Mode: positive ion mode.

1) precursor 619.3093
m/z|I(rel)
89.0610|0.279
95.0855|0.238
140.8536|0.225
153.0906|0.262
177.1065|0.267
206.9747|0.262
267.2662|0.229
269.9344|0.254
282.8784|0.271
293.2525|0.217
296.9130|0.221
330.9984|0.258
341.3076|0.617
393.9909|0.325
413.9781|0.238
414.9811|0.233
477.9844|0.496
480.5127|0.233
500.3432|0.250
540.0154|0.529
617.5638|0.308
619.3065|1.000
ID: Low-mass fragments fit 95.0855 C7H11+, 89.0610 C4H9O2+. Commonly read as 89.0610 (polyethylene glycol unit), though other structures fit. tR 7.0 min.

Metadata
Organism listed for the study: Homo sapiens
MS platform: maXis
Preparation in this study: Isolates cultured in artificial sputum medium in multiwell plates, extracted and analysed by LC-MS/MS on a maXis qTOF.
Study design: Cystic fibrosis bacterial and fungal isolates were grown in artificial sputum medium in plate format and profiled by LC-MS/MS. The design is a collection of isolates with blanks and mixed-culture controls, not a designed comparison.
Material: culture
Medium: artificial sputum medium
Data set: CF Strains ASM Media
